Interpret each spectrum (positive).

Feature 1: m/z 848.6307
59.050 = 999 (C3H7O+)
115.076 = 110 (C6H11O2+)
117.091 = 752 (C6H13O2+)
175.133 = 239 (C9H19O3+)
233.175 = 77 (C12H25O4+)
-> Likely CC(O)COC(C)COC(C)COC(C)COC(C)COC(C)COC(C)COC(C)COC(C)COC(C)COC(C)COC(C)COC(C)COC(C)CO (C42H86O15, [M+NH4]+). It comes off at 2795 s.
Ranked candidates for C42H86O15 [M+NH4]+: 0.80 CC(O)COC(C)COC(C)COC(C)COC(C)COC(C)COC(C)COC(C)COC(C)COC(C)COC(C)COC(C)COC(C)COC(C)CO; 0.20 other

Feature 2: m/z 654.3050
72.081 = 944 (C4H10N+)
117.103 = 182 (C5H13N2O+)
199.144 = 191 (C10H19N2O2+)
220.097 = 218
269.105 = 434
290.150 = 487 (C15H20N3O3+)
297.100 = 999
366.121 = 295
396.168 = 194
487.174 = 268 (C24H28ClN4O5+)
-> Tentative composition C34H45ClN5O6+. It comes off at 2775 s.

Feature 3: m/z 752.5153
87.045 = 264 (C4H7O2+)
89.060 = 946 (C4H9O2+)
131.070 = 149 (C6H11O3+)
133.086 = 999 (C6H13O3+)
177.112 = 297 (C8H17O4+)
233.190 = 204 (C16H25O+)
259.206 = 175 (C18H27O+)
277.216 = 584 (C18H29O2+)
303.232 = 173 (C20H31O2+)
321.242 = 418 (C20H33O3+)
-> Tentatively CC(C)(C)CC(C)(C)c1ccc(OCCOCCOCCOCCOCCOCCOCCOCCOCCOCCOCCOCCO)cc1 (C38H70O13, [M+NH4]+). It comes off at 2794 s.
Ranked candidates for C38H70O13 [M+NH4]+: 0.57 CC(C)(C)CC(C)(C)c1ccc(OCCOCCOCCOCCOCCOCCOCCOCCOCCOCCOCCOCCO)cc1; 0.08 CCCCCCCCc1ccc(OCCOCCOCCOCCOCCOCCOCCOCCOCCOCCOCCOCCO)cc1; 0.35 other

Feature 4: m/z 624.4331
72.081 = 759 (C4H10N+)
86.097 = 388 (C5H12N+)
161.092 = 189 (C6H13N2O3+)
185.129 = 219 (C9H17N2O2+)
213.160 = 157 (C11H21N2O2+)
252.196 = 166 (C15H26NO2+)
351.264 = 999
369.275 = 550
464.348 = 288 (C26H46N3O4+)
482.359 = 343 (C26H48N3O5+)
-> Tentatively emericellamide F, CCCCCCCCC(C)C1CC(=O)NCC(=O)NC(C(C)C)C(=O)NC(CC(C)C)C(=O)NC(C)C(=O)NC(C)C(=O)O1 or a related isomer (C32H57N5O7, [M+H]+). It comes off at 2823 s.
Ranked candidates for C32H57N5O7 [M+H]+: 0.24 emericellamide F, CCCCCCCCC(C)C1CC(=O)NCC(=O)NC(C(C)C)C(=O)NC(CC(C)C)C(=O)NC(C)C(=O)NC(C)C(=O)O1; 0.11 emericellamide E, CCCCCCCCCC1OC(=O)C(C)NC(=O)C(C)NC(=O)C(CC(C)C)NC(=O)C(C(C)C)NC(=O)CNC(=O)C1C; 0.65 other

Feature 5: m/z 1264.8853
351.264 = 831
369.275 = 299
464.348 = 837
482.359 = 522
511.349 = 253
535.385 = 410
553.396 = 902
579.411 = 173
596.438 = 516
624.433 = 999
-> Ion formula C64H118N11O14+; adduct and structure open. This ion alone may not settle the call. It comes off at 2777 s.

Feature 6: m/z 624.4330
72.082 = 710 (C4H10N+)
86.097 = 380 (C5H12N+)
161.092 = 165 (C6H13N2O3+)
185.129 = 239 (C9H17N2O2+)
213.160 = 150 (C11H21N2O2+)
252.196 = 144 (C15H26NO2+)
351.264 = 999
369.275 = 476 (C20H37N2O4+)
464.348 = 309 (C26H46N3O4+)
482.359 = 274 (C26H48N3O5+)
-> Ion C32H58N5O7+, likely [M+H]+ of C32H57N5O7; structure open. This scan alone may not settle the call. It comes off at 2791 s.
Ranked candidates for C32H57N5O7 [M+H]+: 0.20 emericellamide F, CCCCCCCCC(C)C1CC(=O)NCC(=O)NC(C(C)C)C(=O)NC(CC(C)C)C(=O)NC(C)C(=O)NC(C)C(=O)O1; 0.09 emericellamide E, CCCCCCCCCC1OC(=O)C(C)NC(=O)C(C)NC(=O)C(CC(C)C)NC(=O)C(C(C)C)NC(=O)CNC(=O)C1C; 0.71 other

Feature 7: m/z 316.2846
88.076 = 437 (C4H10NO+)
106.087 = 999 (C4H12NO2+)
116.071 = 42 (C5H10NO2+)
255.232 = 187 (C16H31O2+ (C2H7NO lost))
316.284 = 178 (precursor)
-> [M+H]+ of C18H37NO3; probably N,N-bis(2-hydroxyethyl)tetradecanamide, CCCCCCCCCCCCCC(=O)N(CCO)CCO or a near isomer. Class: Fatty Acyls. It comes off at 2822 s.
Ranked candidates for C18H37NO3 [M+H]+: 0.73 N,N-bis(2-hydroxyethyl)tetradecanamide, CCCCCCCCCCCCCC(=O)N(CCO)CCO; 0.27 other

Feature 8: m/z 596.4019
72.082 = 276 (C4H10N+)
86.097 = 162 (C5H12N+)
89.060 = 113
133.086 = 108
185.128 = 81 (C9H17N2O2+)
297.242 = 999 (C18H33O3+)
323.233 = 329 (C18H31N2O3+)
341.243 = 212
436.317 = 108 (C24H42N3O4+)
454.327 = 145
-> Ion C30H54N5O7+, likely [M+H]+ of C30H53N5O7; structure open. It comes off at 2790 s.

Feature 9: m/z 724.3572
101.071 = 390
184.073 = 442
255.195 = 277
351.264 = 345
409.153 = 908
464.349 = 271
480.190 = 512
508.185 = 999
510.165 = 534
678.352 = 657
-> Precursor loses CH2O2 to 678.352. Small ions: 101.071 C4H9N2O+. No formula scored well. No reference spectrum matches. It comes off at 2783 s.

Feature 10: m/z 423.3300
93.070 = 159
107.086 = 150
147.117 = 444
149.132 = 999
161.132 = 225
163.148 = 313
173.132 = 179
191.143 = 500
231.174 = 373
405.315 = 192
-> Small ions: 173.132 C13H17+, 163.148 C12H19+, 161.132 C12H17+, 149.132 C11H17+, 147.117 C11H15+, 107.086 C8H11+, 93.070 C7H9+. No formula scored well. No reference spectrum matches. It comes off at 2778 s.

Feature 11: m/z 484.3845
57.071 = 73 (C4H9+)
71.086 = 183 (C5H11+)
85.102 = 235 (C6H13+)
89.060 = 999 (C4H9O2+)
133.086 = 790 (C6H13O3+)
141.164 = 70 (C10H21+)
177.112 = 258 (C8H17O4+)
229.216 = 101 (C14H29O2+)
327.201 = 114 (C14H31O8+)
467.358 = 77 (C24H51O8+ (NH3 lost))
-> Tentatively CCCCCCCCCCOCCOCCOCCOCCOCCOCCOCCO or a related isomer (C24H50O8, [M+NH4]+). Class: Organooxygen compounds. It comes off at 2801 s.
Ranked candidates for C24H50O8 [M+NH4]+: 0.68 CCCCCCCCCCOCCOCCOCCOCCOCCOCCOCCO; 0.32 other

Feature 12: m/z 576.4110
89.060 = 854 (C4H9O2+)
133.086 = 999 (C6H13O3+)
165.091 = 271 (C10H13O2+)
177.112 = 371 (C8H17O4+)
209.117 = 151 (C12H17O3+)
233.190 = 231 (C16H25O+)
259.206 = 157 (C18H27O+)
277.216 = 753 (C18H29O2+)
321.242 = 430
447.259 = 175 (C22H39O9+)
-> Tentatively Anapoe-X-114, CC(C)(C)CC(C)(C)c1ccc(OCCOCCOCCOCCOCCOCCOCCOCCO)cc1 (C30H54O9, [M+NH4]+). It comes off at 2820 s.
Ranked candidates for C30H54O9 [M+NH4]+: 0.52 Anapoe-X-114, CC(C)(C)CC(C)(C)c1ccc(OCCOCCOCCOCCOCCOCCOCCOCCO)cc1; 0.11 CCCCCCCCc1ccc(OCCOCCOCCOCCOCCOCCOCCOCCO)cc1; 0.37 other

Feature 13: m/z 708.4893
57.071 = 151 (C4H9+)
87.045 = 242 (C4H7O2+)
89.060 = 999 (C4H9O2+)
133.086 = 992 (C6H13O3+)
165.091 = 152 (C10H13O2+)
177.112 = 311 (C8H17O4+)
233.190 = 219 (C16H25O+)
259.206 = 123 (C18H27O+)
277.216 = 619 (C18H29O2+)
321.242 = 246 (C20H33O3+)
-> Tentatively Octoxynol-11, CC(C)(C)CC(C)(C)c1ccc(OCCOCCOCCOCCOCCOCCOCCOCCOCCOCCOCCO)cc1 (C36H66O12, [M+NH4]+). It comes off at 2802 s.
Ranked candidates for C36H66O12 [M+NH4]+: 0.57 Octoxynol-11, CC(C)(C)CC(C)(C)c1ccc(OCCOCCOCCOCCOCCOCCOCCOCCOCCOCCOCCO)cc1; 0.08 CCCCCCCCc1ccc(OCCOCCOCCOCCOCCOCCOCCOCCOCCOCCOCCO)cc1; 0.35 other

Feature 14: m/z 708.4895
57.071 = 121 (C4H9+)
87.045 = 211 (C4H7O2+)
89.060 = 999 (C4H9O2+)
133.086 = 997 (C6H13O3+)
177.112 = 272 (C8H17O4+)
233.190 = 180 (C16H25O+)
259.205 = 288 (C18H27O+)
277.216 = 543 (C18H29O2+)
303.232 = 307 (C20H31O2+)
321.242 = 741 (C20H33O3+)
-> Tentatively Octoxynol-11, CC(C)(C)CC(C)(C)c1ccc(OCCOCCOCCOCCOCCOCCOCCOCCOCCOCCOCCO)cc1 (C36H66O12, [M+NH4]+). It comes off at 2819 s.
Ranked candidates for C36H66O12 [M+NH4]+: 0.55 Octoxynol-11, CC(C)(C)CC(C)(C)c1ccc(OCCOCCOCCOCCOCCOCCOCCOCCOCCOCCOCCO)cc1; 0.08 CCCCCCCCc1ccc(OCCOCCOCCOCCOCCOCCOCCOCCOCCOCCOCCO)cc1; 0.37 other

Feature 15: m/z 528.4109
59.050 = 111 (C3H7O+)
71.086 = 157 (C5H11+)
85.102 = 201 (C6H13+)
89.060 = 999 (C4H9O2+)
117.091 = 118 (C6H13O2+)
133.086 = 778 (C6H13O3+)
147.102 = 65 (C7H15O3+)
177.112 = 237 (C8H17O4+)
229.216 = 76 (C14H29O2+)
317.211 = 96
-> Tentatively CCCCCCCCCCOCCOCCOCCOCCOCCOCCOCCOCCO or a related isomer (C26H54O9, [M+NH4]+). Class: Organooxygen compounds. It comes off at 2821 s.
Ranked candidates for C26H54O9 [M+NH4]+: 0.70 CCCCCCCCCCOCCOCCOCCOCCOCCOCCOCCOCCO; 0.30 other

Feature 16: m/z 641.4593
72.082 = 419 (C4H10N+)
86.097 = 265 (C5H12N+)
185.129 = 194 (C9H17N2O2+)
351.264 = 999
369.275 = 357
464.348 = 539
482.359 = 404
511.349 = 158 (C26H47N4O6+)
553.396 = 266 (C29H53N4O6+ (C3H8N2O lost))
596.438 = 166 (C31H58N5O6+ (CH3NO lost))
-> Ion C32H61N6O7+, likely [M+NH4]+ of C32H57N5O7; structure open. Class: Peptidomimetics. It comes off at 2787 s.
Ranked candidates for C32H57N5O7 [M+NH4]+: 0.07 emericellamide F, CCCCCCCCC(C)C1CC(=O)NCC(=O)NC(C(C)C)C(=O)NC(CC(C)C)C(=O)NC(C)C(=O)NC(C)C(=O)O1; 0.03 emericellamide E, CCCCCCCCCC1OC(=O)C(C)NC(=O)C(C)NC(=O)C(CC(C)C)NC(=O)C(C(C)C)NC(=O)CNC(=O)C1C; 0.90 other

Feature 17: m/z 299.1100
57.071 = 45 (C4H9+)
69.071 = 44 (C5H9+)
71.086 = 45 (C5H11+)
81.070 = 63 (C6H9+)
83.086 = 48 (C6H11+)
95.086 = 68 (C7H11+)
97.102 = 41 (C7H13+)
109.101 = 58 (C8H13+)
271.060 = 73
299.110 = 999 (precursor)
-> Tentative composition C12H20NaO7+. This ion alone may not settle the call. It comes off at 2807 s.

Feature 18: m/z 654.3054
72.081 = 986 (C4H10N+)
117.103 = 202 (C5H13N2O+)
199.144 = 208 (C10H19N2O2+)
220.097 = 617
269.105 = 508
290.150 = 483 (C15H20N3O3+)
297.100 = 999
366.121 = 315
396.168 = 203
487.174 = 296 (C24H28ClN4O5+)
-> Tentative composition C34H45ClN5O6+. It comes off at 2792 s.

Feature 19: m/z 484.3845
57.071 = 72 (C4H9+)
71.086 = 170 (C5H11+)
85.102 = 241 (C6H13+)
89.060 = 999 (C4H9O2+)
133.086 = 873 (C6H13O3+)
141.164 = 67 (C10H21+)
177.112 = 284 (C8H17O4+)
229.216 = 89 (C14H29O2+)
327.201 = 137 (C14H31O8+)
467.358 = 85 (C24H51O8+ (NH3 lost))
-> Tentatively CCCCCCCCCCOCCOCCOCCOCCOCCOCCOCCO or a related isomer (C24H50O8, [M+NH4]+). Class: Organooxygen compounds. It comes off at 2817 s.
Ranked candidates for C24H50O8 [M+NH4]+: 0.68 CCCCCCCCCCOCCOCCOCCOCCOCCOCCOCCO; 0.32 other

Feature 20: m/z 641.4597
72.082 = 476 (C4H10N+)
86.097 = 295 (C5H12N+)
185.129 = 217 (C9H17N2O2+)
297.242 = 335 (C18H33O3+)
351.264 = 999
369.275 = 420
464.348 = 537
482.359 = 442
553.396 = 311 (C29H53N4O6+ (C3H8N2O lost))
596.438 = 181 (C31H58N5O6+ (CH3NO lost))
-> Ion C32H61N6O7+, likely [M+NH4]+ of C32H57N5O7; structure open. It comes off at 2820 s.
Ranked candidates for C32H57N5O7 [M+NH4]+: 0.07 emericellamide F, CCCCCCCCC(C)C1CC(=O)NCC(=O)NC(C(C)C)C(=O)NC(CC(C)C)C(=O)NC(C)C(=O)NC(C)C(=O)O1; 0.03 emericellamide E, CCCCCCCCCC1OC(=O)C(C)NC(=O)C(C)NC(=O)C(CC(C)C)NC(=O)C(C(C)C)NC(=O)CNC(=O)C1C; 0.90 other

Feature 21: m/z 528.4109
57.071 = 66 (C4H9+)
71.086 = 174 (C5H11+)
85.102 = 216 (C6H13+)
89.060 = 999 (C4H9O2+)
117.091 = 76 (C6H13O2+)
133.086 = 756 (C6H13O3+)
141.164 = 67 (C10H21+)
177.112 = 266 (C8H17O4+)
229.216 = 104 (C14H29O2+)
371.227 = 56 (C16H35O9+)
-> [M+NH4]+ of C26H54O9; probably CCCCCCCCCCOCCOCCOCCOCCOCCOCCOCCOCCO or a near isomer. Class: Organooxygen compounds. It comes off at 2788 s.
Ranked candidates for C26H54O9 [M+NH4]+: 0.71 CCCCCCCCCCOCCOCCOCCOCCOCCOCCOCCOCCO; 0.29 other

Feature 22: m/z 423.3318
71.086 = 326 (C5H11+)
85.102 = 242 (C6H13+)
89.060 = 999 (C4H9O2+)
133.086 = 532 (C6H13O3+)
147.117 = 334 (C11H15+)
149.133 = 722 (C11H17+)
163.148 = 216 (C12H19+)
191.143 = 375 (C13H19O+)
231.174 = 237 (C16H23O+)
271.060 = 793
-> Tentative composition C22H47O7+. This ion alone may not settle the call. It comes off at 2811 s.

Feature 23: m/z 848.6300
59.050 = 999 (C3H7O+)
99.081 = 47 (C6H11O+)
115.076 = 105 (C6H11O2+)
117.091 = 786 (C6H13O2+)
175.133 = 262 (C9H19O3+)
233.175 = 66 (C12H25O4+)
-> Likely CC(O)COC(C)COC(C)COC(C)COC(C)COC(C)COC(C)COC(C)COC(C)COC(C)COC(C)COC(C)COC(C)COC(C)CO (C42H86O15, [M+NH4]+). It comes off at 2779 s.
Ranked candidates for C42H86O15 [M+NH4]+: 0.80 CC(O)COC(C)COC(C)COC(C)COC(C)COC(C)COC(C)COC(C)COC(C)COC(C)COC(C)COC(C)COC(C)COC(C)CO; 0.20 other

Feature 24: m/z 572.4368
57.071 = 65 (C4H9+)
71.086 = 163 (C5H11+)
73.066 = 62 (C4H9O+)
85.102 = 233 (C6H13+)
89.060 = 999 (C4H9O2+)
117.091 = 76 (C6H13O2+)
133.086 = 771 (C6H13O3+)
141.164 = 60 (C10H21+)
177.112 = 244 (C8H17O4+)
229.216 = 87 (C14H29O2+)
-> Tentatively CCCCCCCCCCOCCOCCOCCOCCOCCOCCOCCOCCOCCO or a related isomer (C28H58O10, [M+NH4]+). Class: Organooxygen compounds. It comes off at 2776 s.
Ranked candidates for C28H58O10 [M+NH4]+: 0.54 CCCCCCCCCCOCCOCCOCCOCCOCCOCCOCCOCCOCCO; 0.04 CC(C)CCCCCCCOCCOCCOCCOCCOCCOCCOCCOCCOCCO; 0.42 other

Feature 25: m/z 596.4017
72.081 = 329 (C4H10N+)
86.097 = 204 (C5H12N+)
89.060 = 139
133.086 = 131
297.242 = 999
323.233 = 459
341.243 = 287
341.268 = 162
436.317 = 149 (C24H42N3O4+)
454.327 = 192 (C24H44N3O5+)
-> Ion C30H54N5O7+, likely [M+H]+ of C30H53N5O7; structure open. It comes off at 2827 s.

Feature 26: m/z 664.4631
87.045 = 200 (C4H7O2+)
89.060 = 999 (C4H9O2+)
133.086 = 984 (C6H13O3+)
165.091 = 156 (C10H13O2+)
177.112 = 344 (C8H17O4+)
233.190 = 206 (C16H25O+)
259.206 = 208 (C18H27O+)
277.216 = 685 (C18H29O2+)
303.232 = 267 (C20H31O2+)
321.242 = 597 (C20H33O3+)
-> Tentatively CCCCCCCCc1ccc(OCCOCCOCCOCCOCCOCCOCCOCCOCCOCCO)cc1 or a related isomer (C34H62O11, [M+NH4]+). It comes off at 2795 s.
Ranked candidates for C34H62O11 [M+NH4]+: 0.05 CCCCCCCCc1ccc(OCCOCCOCCOCCOCCOCCOCCOCCOCCOCCO)cc1; 0.05 Oxtoxynol-10, CC(C)(C)CC(C)(C)c1ccc(OCCOCCOCCOCCOCCOCCOCCOCCOCCOCCO)cc1; 0.90 other

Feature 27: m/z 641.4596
72.082 = 388 (C4H10N+)
86.097 = 278 (C5H12N+)
185.129 = 193 (C9H17N2O2+)
297.242 = 195
351.264 = 999
369.275 = 414
464.348 = 538
482.359 = 443
553.396 = 312 (C29H53N4O6+ (C3H8N2O lost))
596.438 = 180 (C31H58N5O6+ (CH3NO lost))
-> Ion C32H61N6O7+, likely [M+NH4]+ of C32H57N5O7; structure open. Class: Peptidomimetics. It comes off at 2803 s.
Ranked candidates for C32H57N5O7 [M+NH4]+: 0.07 emericellamide F, CCCCCCCCC(C)C1CC(=O)NCC(=O)NC(C(C)C)C(=O)NC(CC(C)C)C(=O)NC(C)C(=O)NC(C)C(=O)O1; 0.03 emericellamide E, CCCCCCCCCC1OC(=O)C(C)NC(=O)C(C)NC(=O)C(CC(C)C)NC(=O)C(C(C)C)NC(=O)CNC(=O)C1C; 0.90 other

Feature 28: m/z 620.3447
72.082 = 422 (C4H10N+)
199.144 = 201 (C10H19N2O2+)
235.144 = 437 (C13H19N2O2+)
259.206 = 217 (C18H27O+)
263.139 = 999 (C14H19N2O3+)
290.150 = 316 (C15H20N3O3+)
303.232 = 264 (C20H31O2+)
321.242 = 587 (C20H33O3+)
332.160 = 231 (C17H22N3O4+)
453.213 = 237 (C24H29N4O5+)
-> Ion C34H46N5O6+, likely [M+H]+ of C34H45N5O6; structure open. Class: Carboxylic acids and derivatives. It comes off at 2787 s.
Ranked candidates for C34H45N5O6 [M+H]+: 0.12 C=CC(C)(C)Nc1ccccc1C(=O)CC1NC(=O)C(C(C)C)NC(=O)C(C(C)C)NC(=O)C(Cc2ccc(O)cc2)NC1=O (in silico); 0.88 other

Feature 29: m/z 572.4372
57.071 = 71 (C4H9+)
71.086 = 159 (C5H11+)
85.102 = 243 (C6H13+)
89.060 = 999 (C4H9O2+)
117.091 = 90 (C6H13O2+)
133.086 = 788 (C6H13O3+)
141.164 = 69 (C10H21+)
177.112 = 267 (C8H17O4+)
229.216 = 81 (C14H29O2+)
317.211 = 92
-> Tentatively CCCCCCCCCCOCCOCCOCCOCCOCCOCCOCCOCCOCCO or a related isomer (C28H58O10, [M+NH4]+). It comes off at 2793 s.
Ranked candidates for C28H58O10 [M+NH4]+: 0.53 CCCCCCCCCCOCCOCCOCCOCCOCCOCCOCCOCCOCCO; 0.04 CC(C)CCCCCCCOCCOCCOCCOCCOCCOCCOCCOCCOCCO; 0.43 other

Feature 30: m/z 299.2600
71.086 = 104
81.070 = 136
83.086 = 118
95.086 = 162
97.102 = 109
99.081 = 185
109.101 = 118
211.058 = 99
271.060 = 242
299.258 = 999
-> Small ions: 109.101 C8H13+, 99.081 C6H11O+, 97.102 C7H13+, 95.086 C7H11+, 83.086 C6H11+, 81.070 C6H9+, 71.086 C5H11+. No formula scored well. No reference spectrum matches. It comes off at 2826 s.

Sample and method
Organism: Aspergillus nidulans
MS platform: Q Exactive
Preparation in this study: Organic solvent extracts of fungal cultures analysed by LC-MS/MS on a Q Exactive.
Strain: FGSC A4
Genotype: wild type
Extract: organic solvent extract
Title: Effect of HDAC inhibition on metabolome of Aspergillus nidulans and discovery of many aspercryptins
